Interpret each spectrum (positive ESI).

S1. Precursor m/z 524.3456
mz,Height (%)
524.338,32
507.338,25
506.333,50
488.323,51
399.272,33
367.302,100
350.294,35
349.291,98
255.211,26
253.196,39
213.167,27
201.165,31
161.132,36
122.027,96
Likely formula C29H49NO5S ([M+H]+, ion C29H50NO5S+). Likely class: Steroids and steroid derivatives. RT 7.0 min.
Peak assignments: 122.027 C3H8NO2S+; 161.132 C12H17+; 213.167 C13H25S+; 399.272 C26H39OS+; 488.323 C29H46NO3S+ loss of 2 H2O; 506.333 C29H48NO4S+ loss of H2O; 524.338 precursor

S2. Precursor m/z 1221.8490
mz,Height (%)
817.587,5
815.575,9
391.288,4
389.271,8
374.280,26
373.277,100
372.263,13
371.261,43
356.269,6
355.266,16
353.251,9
Best ion formula, uncertain: C61H113N12O13+. RT 7.0 min.
Ranked candidates for C61H109N11O13 [M+NH4]+: CC=CCC(C)C(O)C1C(=O)NC(CC)C(=O)N(C)CC(=O)N(C)C(CC(C)C)C(=O)NC(C(C)O)C(=O)N(C)C(CC(C)C)C(=O)NC(C)C(=O)NC(C)C(=O)N(C)C(CC(C)C)C(=O)N(C)C(CC(C)C)C(=O)N(C)C(C(C)C)C(=O)N1C 0.14; CC=CCC(C)C(O)C1C(=O)NC(C)C(=O)N(C)CC(=O)N(C)C(CC(C)CO)C(=O)NC(C(C)C)C(=O)N(C)C(CC(C)C)C(=O)NC(C)C(=O)NC(C)C(=O)N(C)C(CC(C)C)C(=O)N(C)C(CC(C)C)C(=O)N(C)C(C(C)C)C(=O)N1C 0.08; CC=CCC(C)C(O)C1C(=O)NC(C(C)O)C(=O)N(C)CC(=O)N(C)C(CC(C)C)C(=O)NC(C(C)C)C(=O)N(C)C(CC(C)C)C(=O)NC(C)C(=O)NC(C)C(=O)N(C)C(CC(C)C)C(=O)N(C)C(CC(C)C)C(=O)NC(C(C)C)C(=O)N1C 0.06; CC=CCC(C)C(O)C1C(=O)NC(CC)C(=O)N(C)CC(=O)N(C)C(CC(C)C)C(=O)NC(C(C)C)C(=O)N(C)C(CC(C)C)C(=O)NC(C)C(=O)NC(C)C(=O)N(C)C(CC(C)C)C(=O)N(C)C(CC(C)C)C(=O)N(C)C(C(C)O)C(=O)N1C 0.06; CC=CCC(C)C(O)C1C(=O)NC(CC)C(=O)N(C)CC(=O)N(C)C(CC(C)C)C(=O)NC(C(C)C)C(=O)N(C)C(CC(C)C)C(=O)NC(C)C(=O)NC(C)C(=O)NC(CC(C)(C)O)C(=O)N(C)C(CC(C)C)C(=O)N(C)C(C(C)C)C(=O)N1C 0.04; other 0.62

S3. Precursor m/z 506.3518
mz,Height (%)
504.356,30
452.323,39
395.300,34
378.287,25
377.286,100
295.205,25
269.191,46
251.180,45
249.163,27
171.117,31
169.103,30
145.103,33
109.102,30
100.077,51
Best ion formula, uncertain: C29H48NO6+. This scan alone may not settle the call. RT 7.0 min.
Ranked candidates for C29H47NO6 [M+H]+: CC(CCC(=O)N1CC(O)CC1C(=O)O)C1CCC2C3C(O)CC4CC(O)CCC4(C)C3CCC12C 0.12; other 0.88
Peak assignments: 100.077 C5H10NO+; 109.102 C8H13+; 171.117 C13H15+; 249.163 C19H21+; 251.180 C19H23+; 269.191 C19H25O+

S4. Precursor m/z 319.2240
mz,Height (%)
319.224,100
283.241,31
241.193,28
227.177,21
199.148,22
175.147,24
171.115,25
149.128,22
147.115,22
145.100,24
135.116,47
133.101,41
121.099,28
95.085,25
Best ion formula, uncertain: C20H31O3+. RT 8.9 min.
Peak assignments: 95.085 C7H11+; 121.099 C9H13+; 133.101 C10H13+; 135.116 C10H15+; 145.100 C11H13+; 147.115 C11H15+; 171.115 C13H15+; 175.147 C13H19+; 199.148 C15H19+; 227.177 C17H23+ loss of C3H8O3; 241.193 C18H25+ loss of C2H6O3; 319.224 precursor

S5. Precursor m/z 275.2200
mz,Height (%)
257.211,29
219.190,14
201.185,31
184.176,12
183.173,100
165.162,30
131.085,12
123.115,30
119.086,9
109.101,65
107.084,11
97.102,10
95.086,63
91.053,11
A weak lead: MG 12:0, C15H30O4, [M+H]+. RT 9.0 min.
Peak assignments: 91.053 C7H7+; 95.086 C7H11+; 97.102 C7H13+; 107.084 C8H11+; 109.101 C8H13+; 119.086 C9H11+; 123.115 C9H15+; 131.085 C10H11+; 165.162 C12H21+; 183.173 C12H23O+ loss of C3H8O3; 201.185 C12H25O2+ loss of C3H6O2; 257.211 C15H29O3+ loss of H2O

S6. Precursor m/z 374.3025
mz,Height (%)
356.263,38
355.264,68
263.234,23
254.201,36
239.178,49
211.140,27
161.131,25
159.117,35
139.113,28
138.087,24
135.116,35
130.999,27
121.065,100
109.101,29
Best ion formula, uncertain: C24H40NO2+. This scan alone may not settle the call. Some main peaks are unassigned, so the spectrum may be mixed. RT 11.1 min.

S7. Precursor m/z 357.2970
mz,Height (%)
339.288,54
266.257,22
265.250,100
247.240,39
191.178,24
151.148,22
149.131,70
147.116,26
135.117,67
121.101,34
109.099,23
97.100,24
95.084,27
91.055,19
Likely formula C21H40O4 ([M+H]+, ion C21H41O4+). RT 11.7 min.
Peak assignments: 91.055 C7H7+; 95.084 C7H11+; 97.100 C7H13+; 121.101 C9H13+; 135.117 C10H15+; 147.116 C11H15+; 149.131 C11H17+; 151.148 C11H19+; 191.178 C14H23+; 247.240 C18H31+; 265.250 C18H33O+ loss of C3H8O3; 339.288 C21H39O3+ loss of H2O

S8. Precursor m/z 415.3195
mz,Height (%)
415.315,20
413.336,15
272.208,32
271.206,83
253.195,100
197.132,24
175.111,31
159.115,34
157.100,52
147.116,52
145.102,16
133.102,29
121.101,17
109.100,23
[M+H]+ of C27H42O3, probably diosgenin, CC1CCC2(OC1)OC1CC3C4CC=C5CC(O)CCC5(C)C4CCC3(C)C1C2C. Likely class: Prenol lipids. RT 11.9 min.
Ranked candidates for C27H42O3 [M+H]+: diosgenin, CC1CCC2(OC1)OC1CC3C4CC=C5CC(O)CCC5(C)C4CCC3(C)C1C2C 0.75; CC1CCC2(OC1)OC1CC3C4CC(O)C5CC=CCC5(C)C4CCC3(C)C1C2C 0.05; Pseudodiosgenin, CC1=C(CCC(C)CO)OC2CC3C4CC=C5CC(O)CCC5(C)C4CCC3(C)C12 0.04; CC1CCC2(OC1)OC1C(O)C3C4CCC5CC=CCC5(C)C4CCC3(C)C1C2C 0.03; other 0.13
Peak assignments: 109.100 C8H13+; 121.101 C9H13+; 133.102 C10H13+; 145.102 C11H13+; 147.116 C11H15+; 157.100 C12H13+; 159.115 C12H15+; 175.111 C12H15O+; 197.132 C15H17+; 253.195 C19H25+; 271.206 C19H27O+; 415.315 precursor

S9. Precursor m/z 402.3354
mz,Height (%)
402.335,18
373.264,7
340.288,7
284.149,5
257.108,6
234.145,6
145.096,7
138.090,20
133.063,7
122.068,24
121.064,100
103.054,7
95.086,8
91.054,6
Likely formula C26H43NO2 ([M+H]+, ion C26H44NO2+). RT 12.1 min.
Peak assignments: 91.054 C7H7+; 95.086 C7H11+; 103.054 C8H7+; 121.064 C8H9O+; 133.063 C9H9O+; 138.090 C8H12NO+; 402.335 precursor

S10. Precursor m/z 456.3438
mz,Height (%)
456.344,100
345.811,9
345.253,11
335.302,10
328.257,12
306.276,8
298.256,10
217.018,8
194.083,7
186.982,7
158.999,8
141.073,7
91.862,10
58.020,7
Best ion formula, uncertain: C29H46NO3+. This scan alone may not settle the call. RT 12.9 min.

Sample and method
Listed for the study as a whole: Homo sapiens, Rattus norvegicus
Acquired on: maXis
Preparation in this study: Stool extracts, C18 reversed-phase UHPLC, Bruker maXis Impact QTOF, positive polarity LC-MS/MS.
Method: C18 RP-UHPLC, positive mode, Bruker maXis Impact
Material: stool
Title: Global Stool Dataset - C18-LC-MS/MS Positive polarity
